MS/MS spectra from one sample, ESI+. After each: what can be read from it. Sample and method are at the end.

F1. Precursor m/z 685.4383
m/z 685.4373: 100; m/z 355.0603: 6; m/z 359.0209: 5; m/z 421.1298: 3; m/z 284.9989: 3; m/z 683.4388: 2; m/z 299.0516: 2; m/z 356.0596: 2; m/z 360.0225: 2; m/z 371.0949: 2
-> Tentative composition C42H63NaO4P+. Another ion of the same compound would help confirm this. Retention time: 6.9 min.

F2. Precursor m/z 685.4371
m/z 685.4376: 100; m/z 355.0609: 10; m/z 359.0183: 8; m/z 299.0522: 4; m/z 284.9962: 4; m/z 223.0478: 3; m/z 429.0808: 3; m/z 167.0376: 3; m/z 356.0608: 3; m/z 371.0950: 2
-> Composition C42H63NaO4P+; not identified further. Another ion of the same compound would help confirm this. Retention time: 6.9 min.

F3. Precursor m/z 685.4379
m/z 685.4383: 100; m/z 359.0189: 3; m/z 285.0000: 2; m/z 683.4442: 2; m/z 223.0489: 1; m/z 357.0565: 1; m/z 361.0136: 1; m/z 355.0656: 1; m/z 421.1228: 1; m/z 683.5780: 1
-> Composition C42H63NaO4P+; not identified further. Another ion of the same compound would help confirm this. Retention time: 6.9 min.

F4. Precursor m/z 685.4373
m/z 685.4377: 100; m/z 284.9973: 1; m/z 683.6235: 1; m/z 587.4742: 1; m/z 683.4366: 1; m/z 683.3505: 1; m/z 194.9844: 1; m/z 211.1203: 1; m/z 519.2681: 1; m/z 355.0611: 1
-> Composition C42H63NaO4P+; not identified further. Another ion of the same compound would help confirm this. Retention time: 7.0 min.

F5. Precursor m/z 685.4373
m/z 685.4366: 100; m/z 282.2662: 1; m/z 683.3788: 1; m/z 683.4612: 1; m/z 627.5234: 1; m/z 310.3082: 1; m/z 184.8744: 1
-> Tentative composition C37H67O7P2+. This scan alone may not settle the call. Retention time: 7.3 min.

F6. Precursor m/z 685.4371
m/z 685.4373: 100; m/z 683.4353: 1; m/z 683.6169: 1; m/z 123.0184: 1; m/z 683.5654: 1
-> Tentative composition C37H67O7P2+. This scan alone may not settle the call. Retention time: 7.3 min.

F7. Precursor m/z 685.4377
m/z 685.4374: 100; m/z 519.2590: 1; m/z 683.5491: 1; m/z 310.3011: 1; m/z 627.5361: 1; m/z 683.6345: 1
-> Composition C42H63NaO4P+; not identified further. Another ion of the same compound would help confirm this. Retention time: 7.4 min.

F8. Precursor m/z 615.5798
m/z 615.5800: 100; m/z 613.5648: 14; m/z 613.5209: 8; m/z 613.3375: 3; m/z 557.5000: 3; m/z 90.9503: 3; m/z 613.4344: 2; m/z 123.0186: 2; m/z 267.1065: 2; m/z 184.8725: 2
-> Likely inorganic or metal-containing ion. Retention time: 7.4 min.

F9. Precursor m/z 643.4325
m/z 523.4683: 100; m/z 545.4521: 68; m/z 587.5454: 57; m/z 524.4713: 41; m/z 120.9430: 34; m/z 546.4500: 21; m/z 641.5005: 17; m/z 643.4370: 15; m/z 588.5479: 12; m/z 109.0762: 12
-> Ion C33H65NaO8P+, likely [M+Na]+ of C33H65O8P; structure open. Retention time: 7.4 min.

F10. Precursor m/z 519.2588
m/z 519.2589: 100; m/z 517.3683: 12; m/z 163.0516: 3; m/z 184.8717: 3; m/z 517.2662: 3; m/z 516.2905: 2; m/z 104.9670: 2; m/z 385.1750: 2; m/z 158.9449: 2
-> Tentative composition C27H34F3N4O3+. This scan alone may not settle the call. Retention time: 7.6 min.

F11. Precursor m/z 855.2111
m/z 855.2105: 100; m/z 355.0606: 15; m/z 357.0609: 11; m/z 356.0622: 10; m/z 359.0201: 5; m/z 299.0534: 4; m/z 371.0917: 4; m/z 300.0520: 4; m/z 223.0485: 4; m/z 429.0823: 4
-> Tentative composition C42H40NaO18+. This scan alone may not settle the call. Retention time: 7.6 min.
Peaks:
855.2105 C42H40NaO18+ precursor
429.0823 C21H17O10+
371.0917 C23H15O5+
357.0609 C18H13O8+
299.0534 C14H12NaO6+

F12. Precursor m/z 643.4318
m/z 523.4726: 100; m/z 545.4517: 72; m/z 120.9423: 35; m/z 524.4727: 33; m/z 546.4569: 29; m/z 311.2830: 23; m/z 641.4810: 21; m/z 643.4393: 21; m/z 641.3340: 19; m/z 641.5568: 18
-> Composition C33H65NaO8P+; not identified further. Retention time: 7.7 min.

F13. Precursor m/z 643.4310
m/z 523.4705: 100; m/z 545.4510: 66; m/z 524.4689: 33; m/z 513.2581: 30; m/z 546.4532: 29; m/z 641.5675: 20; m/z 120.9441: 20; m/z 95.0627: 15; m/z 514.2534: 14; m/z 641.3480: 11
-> Likely the lipid PA 30:0 (C33H65O8P, [M+Na]+). Retention time: 7.7 min.

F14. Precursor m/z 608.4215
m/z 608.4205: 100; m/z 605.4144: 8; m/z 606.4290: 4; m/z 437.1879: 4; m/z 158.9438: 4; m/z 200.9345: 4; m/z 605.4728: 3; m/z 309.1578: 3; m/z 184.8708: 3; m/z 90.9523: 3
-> Tentative composition C31H64NO6P2+. This scan alone may not settle the call. Retention time: 7.8 min.

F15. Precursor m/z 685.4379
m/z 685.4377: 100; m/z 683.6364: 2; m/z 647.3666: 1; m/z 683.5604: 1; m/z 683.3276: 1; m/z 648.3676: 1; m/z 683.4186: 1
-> Composition C42H63NaO4P+; not identified further. Another ion of the same compound would help confirm this. Retention time: 7.9 min.

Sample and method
MS platform: impact HD
Preparation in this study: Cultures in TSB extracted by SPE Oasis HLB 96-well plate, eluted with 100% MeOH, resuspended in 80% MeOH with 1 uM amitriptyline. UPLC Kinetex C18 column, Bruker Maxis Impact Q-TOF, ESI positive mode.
Run type: pooled QC
Data set: Human Skin Microbiome Isolates
